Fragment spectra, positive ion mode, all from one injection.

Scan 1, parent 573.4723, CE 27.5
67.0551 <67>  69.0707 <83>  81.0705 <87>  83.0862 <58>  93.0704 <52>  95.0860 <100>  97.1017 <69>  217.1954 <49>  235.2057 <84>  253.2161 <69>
Likely formula C33H64O7 ([M+H]+, ion C33H65O7+).

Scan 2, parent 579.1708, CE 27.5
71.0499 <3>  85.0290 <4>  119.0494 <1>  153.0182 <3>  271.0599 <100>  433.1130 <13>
Tentatively Rhoifolin, CC1OC(OC2C(Oc3cc(O)c4c(=O)cc(-c5ccc(O)cc5)oc4c3)OC(CO)C(O)C2O)C(O)C(O)C1O or a related isomer (C27H30O14, [M+H]+). Class: Flavonoids.

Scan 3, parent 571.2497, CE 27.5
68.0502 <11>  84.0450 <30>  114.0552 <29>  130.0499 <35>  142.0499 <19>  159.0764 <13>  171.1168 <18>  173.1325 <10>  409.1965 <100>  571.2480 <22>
Assigned ions: 130.0499 C5H8NO3+, 114.0552 C5H8NO2+, 84.0450 C4H6NO+. Best ion formula, uncertain: C26H39N2O12+.

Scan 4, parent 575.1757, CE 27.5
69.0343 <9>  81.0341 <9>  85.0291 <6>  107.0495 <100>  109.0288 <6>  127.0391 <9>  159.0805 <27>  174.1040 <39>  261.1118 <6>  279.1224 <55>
Small ions: 159.0805 C11H11O+, 107.0495 C7H7O+, 81.0341 C5H5O+.

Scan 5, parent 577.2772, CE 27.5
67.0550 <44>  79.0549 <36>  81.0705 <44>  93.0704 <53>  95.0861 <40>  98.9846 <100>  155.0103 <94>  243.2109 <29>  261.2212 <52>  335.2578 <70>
Best ion formula, uncertain: C27H46O11P+.

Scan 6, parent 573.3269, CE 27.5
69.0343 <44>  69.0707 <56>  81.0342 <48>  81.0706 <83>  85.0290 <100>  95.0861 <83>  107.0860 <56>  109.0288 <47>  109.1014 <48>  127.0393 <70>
Likely formula C29H48O11 ([M+H]+, ion C29H49O11+).

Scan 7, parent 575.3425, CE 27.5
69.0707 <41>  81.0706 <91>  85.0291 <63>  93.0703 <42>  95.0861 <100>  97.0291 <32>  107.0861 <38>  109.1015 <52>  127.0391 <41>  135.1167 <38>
Peaks explained: 127.0391 C6H7O3+, 109.1015 C8H13+, 95.0861 C7H11+, 93.0703 C7H9+, 85.0291 C4H5O2+, 81.0706 C6H9+. Likely formula C29H50O11 ([M+H]+, ion C29H51O11+). Class: Prenol lipids.

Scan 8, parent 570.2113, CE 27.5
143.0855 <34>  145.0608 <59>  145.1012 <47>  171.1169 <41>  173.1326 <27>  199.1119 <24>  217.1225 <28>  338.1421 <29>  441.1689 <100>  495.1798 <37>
Ranked ion formulas (unconfirmed): C25H36N3O10S+ (score 0.16, explains 89%). Neutral losses: C2H5NO2 to 495.1798, C5H7NO3 to 441.1689. Small ions: 171.1169 C13H15+, 145.1012 C11H13+, 145.0608 C5H9N2O3+.

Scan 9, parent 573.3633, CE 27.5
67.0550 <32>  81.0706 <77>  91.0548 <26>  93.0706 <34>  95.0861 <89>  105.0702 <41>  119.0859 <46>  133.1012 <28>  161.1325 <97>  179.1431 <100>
Best ion formula, uncertain: C30H53O10+.

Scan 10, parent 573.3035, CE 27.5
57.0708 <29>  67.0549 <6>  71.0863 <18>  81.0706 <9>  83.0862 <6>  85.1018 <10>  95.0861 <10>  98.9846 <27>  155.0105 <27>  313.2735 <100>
Likely the lipid LPI 16:0 (C25H49O12P, [M+H]+).

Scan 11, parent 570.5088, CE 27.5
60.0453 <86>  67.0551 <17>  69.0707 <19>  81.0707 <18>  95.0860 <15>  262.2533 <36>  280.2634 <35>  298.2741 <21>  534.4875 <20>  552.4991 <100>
Main product ions: 552.4991 C34H66NO4+, 262.2533 C18H32N+, 60.0453 C2H6NO+. Likely formula C34H67NO5 ([M+H]+, ion C34H68NO5+).

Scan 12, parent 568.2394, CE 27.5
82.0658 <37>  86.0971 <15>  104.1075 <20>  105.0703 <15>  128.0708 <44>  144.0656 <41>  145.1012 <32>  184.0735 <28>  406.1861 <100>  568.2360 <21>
Assigned ions: 406.1861 C21H28NO7+, 144.0656 C6H10NO3+, 128.0708 C6H10NO2+, 82.0658 C5H8N+. Best ion formula, uncertain: C27H38NO12+.

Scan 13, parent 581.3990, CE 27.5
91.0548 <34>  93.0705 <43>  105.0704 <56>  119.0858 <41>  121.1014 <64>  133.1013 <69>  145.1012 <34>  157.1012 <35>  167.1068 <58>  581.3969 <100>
Peaks explained: 133.1013 C10H13+, 121.1014 C9H13+. Likely formula C40H52O3 ([M+H]+, ion C40H53O3+).

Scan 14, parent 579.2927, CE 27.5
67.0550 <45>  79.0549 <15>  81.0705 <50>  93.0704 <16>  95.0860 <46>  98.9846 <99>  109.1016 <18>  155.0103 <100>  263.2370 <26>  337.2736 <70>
Fragment formulas: 155.0103 C3H8O5P+, 98.9846 H4O4P+. Best ion formula, uncertain: C27H48O11P+. Class: Glycerophospholipids.

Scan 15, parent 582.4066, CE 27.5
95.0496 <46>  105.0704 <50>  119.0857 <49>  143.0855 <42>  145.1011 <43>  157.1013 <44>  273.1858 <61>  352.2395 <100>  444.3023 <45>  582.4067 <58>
Small ions: 119.0857 C9H11+, 105.0704 C8H9+, 95.0496 C6H7O+.

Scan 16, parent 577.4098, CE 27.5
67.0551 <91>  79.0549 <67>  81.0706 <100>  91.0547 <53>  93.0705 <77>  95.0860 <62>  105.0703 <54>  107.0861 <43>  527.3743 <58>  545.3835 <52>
Likely formula C34H56O7 ([M+H]+, ion C34H57O7+).

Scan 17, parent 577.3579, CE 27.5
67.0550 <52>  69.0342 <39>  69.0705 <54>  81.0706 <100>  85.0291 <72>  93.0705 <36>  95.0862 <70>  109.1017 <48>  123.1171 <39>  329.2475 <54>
Small ions: 123.1171 C9H15+, 109.1017 C8H13+, 85.0291 C4H5O2+.

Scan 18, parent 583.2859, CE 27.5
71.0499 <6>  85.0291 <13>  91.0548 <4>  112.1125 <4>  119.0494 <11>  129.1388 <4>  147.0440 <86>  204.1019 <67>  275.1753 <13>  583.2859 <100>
Ranked ion formulas (unconfirmed): C28H43N2O11+ (score 0.35, explains 86%). Small ions: 85.0291 C4H5O2+.

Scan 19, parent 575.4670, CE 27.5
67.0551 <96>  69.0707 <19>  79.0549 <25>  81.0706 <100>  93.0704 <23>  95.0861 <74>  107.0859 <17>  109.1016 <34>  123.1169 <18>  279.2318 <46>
Assigned ions: 279.2318 C18H31O2+, 95.0861 C7H11+, 81.0706 C6H9+, 67.0551 C5H7+. Best ion formula, uncertain: C36H63O5+.

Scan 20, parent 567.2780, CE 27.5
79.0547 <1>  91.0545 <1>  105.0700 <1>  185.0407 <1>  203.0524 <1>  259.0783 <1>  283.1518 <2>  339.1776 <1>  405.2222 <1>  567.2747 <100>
Small ions: 105.0700 C8H9+, 91.0545 C7H7+, 79.0547 C6H7+. Commonly read as 91.0545 (benzyl or tropylium), though other structures fit.

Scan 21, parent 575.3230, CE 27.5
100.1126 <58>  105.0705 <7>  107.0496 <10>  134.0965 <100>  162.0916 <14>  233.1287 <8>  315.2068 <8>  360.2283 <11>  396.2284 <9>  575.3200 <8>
Best ion formula, uncertain: C33H43N4O5+.

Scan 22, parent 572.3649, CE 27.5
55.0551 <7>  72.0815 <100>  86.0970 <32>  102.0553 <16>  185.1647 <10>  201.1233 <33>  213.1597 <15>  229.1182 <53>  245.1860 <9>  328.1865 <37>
Tentatively CCC(C)C(N)C(=O)NC(C(=O)NC(CC(=O)O)C(=O)NC(C(=O)NC(C(=O)O)C(C)CC)C(C)CC)C(C)C or a related isomer (C27H49N5O8, [M+H]+). Class: Carboxylic acids and derivatives.

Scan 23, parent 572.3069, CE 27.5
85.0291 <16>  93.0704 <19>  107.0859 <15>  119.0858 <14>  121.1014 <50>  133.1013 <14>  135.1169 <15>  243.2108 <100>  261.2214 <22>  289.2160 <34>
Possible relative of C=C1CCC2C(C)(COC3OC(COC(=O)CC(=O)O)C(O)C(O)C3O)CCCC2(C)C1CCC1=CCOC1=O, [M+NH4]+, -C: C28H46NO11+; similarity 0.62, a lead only. Ranked ion formulas (unconfirmed): C28H46NO11+ (score 0.81, explains 100%). The first would be C28H42O11 as [M+NH4]+. Small ions: 121.1014 C9H13+, 93.0704 C7H9+, 85.0291 C4H5O2+.

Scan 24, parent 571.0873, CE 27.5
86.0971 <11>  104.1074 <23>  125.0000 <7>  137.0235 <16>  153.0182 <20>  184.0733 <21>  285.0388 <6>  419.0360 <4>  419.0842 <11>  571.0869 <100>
Small ions: 104.1074 C5H14NO+, 86.0971 C5H12N+. Commonly read as 104.1074 (choline), though other structures fit.

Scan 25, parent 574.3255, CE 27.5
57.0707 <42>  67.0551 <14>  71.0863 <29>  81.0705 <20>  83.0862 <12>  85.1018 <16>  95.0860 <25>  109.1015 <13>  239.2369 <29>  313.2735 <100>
Assigned ions: 313.2735 C19H37O3+, 239.2369 C16H31O+, 71.0863 C5H11+, 57.0707 C4H9+. Tentatively the lipid SQMG 16:0 (C25H48O11S, [M+NH4]+).

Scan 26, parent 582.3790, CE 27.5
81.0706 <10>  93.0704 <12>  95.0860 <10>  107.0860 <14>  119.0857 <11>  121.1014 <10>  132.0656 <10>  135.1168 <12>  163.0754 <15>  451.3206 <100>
Peaks explained: 451.3206 C30H43O3+, 163.0754 C10H11O2+. Best ion formula, uncertain: C35H52NO6+.

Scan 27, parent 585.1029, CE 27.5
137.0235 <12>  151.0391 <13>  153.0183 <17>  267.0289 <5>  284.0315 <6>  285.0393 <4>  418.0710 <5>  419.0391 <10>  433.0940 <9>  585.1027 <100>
Fragments: 433.0940 C24H17O8+, 153.0183 C7H5O4+, 151.0391 C8H7O3+, 137.0235 C7H5O3+. Likely formula C31H20O12 ([M+H]+, ion C31H21O12+). Class: Flavonoids.
Chance of each structure for C31H20O12 [M+H]+: COc1ccc(-c2cc(=O)c3c(O)cc(O)c(-c4c(-c5cc(=O)c6c(O)cc(O)cc6o5)ccc(O)c4O)c3o2)cc1O 10%; COc1ccc(-c2cc(=O)c3c(O)c(-c4c(-c5cc(=O)c6c(O)cc(O)cc6o5)ccc(O)c4O)c(O)cc3o2)cc1O (in silico) 5%; not listed 85%

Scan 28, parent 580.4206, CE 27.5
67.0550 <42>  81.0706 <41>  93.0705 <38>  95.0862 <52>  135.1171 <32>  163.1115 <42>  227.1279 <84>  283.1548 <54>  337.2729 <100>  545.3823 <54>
Peaks explained: 283.1548 C15H23O5+, 227.1279 C12H19O4+, 163.1115 C11H15O+, 95.0862 C7H11+. Composition C33H58NO7+; not identified further.

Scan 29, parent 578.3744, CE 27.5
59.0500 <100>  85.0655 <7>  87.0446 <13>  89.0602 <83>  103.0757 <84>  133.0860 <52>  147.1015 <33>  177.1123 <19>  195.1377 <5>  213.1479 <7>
Peaks explained: 103.0757 C5H11O2+, 59.0500 C3H7O+. Likely COCCOCCOCCOCCOCCOCCOCCOCCOCCOCCOCCOCCO (C25H52O13, [M+NH4]+).
Chance of each structure for C25H52O13 [M+NH4]+: COCCOCCOCCOCCOCCOCCOCCOCCOCCOCCOCCOCCO 72%; not listed 28%

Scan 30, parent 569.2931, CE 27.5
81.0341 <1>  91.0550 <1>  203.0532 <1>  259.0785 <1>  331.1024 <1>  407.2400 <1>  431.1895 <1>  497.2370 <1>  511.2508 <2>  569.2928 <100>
Likely formula C27H46O11 ([M+Na]+, ion C27H46NaO11+).

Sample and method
Source given for the study: Taraxacum mongolicum
MS platform: Q Exactive
Data set: Reference metabolome of Taraxacum mongolicum, several tissues, redundant spectra removed
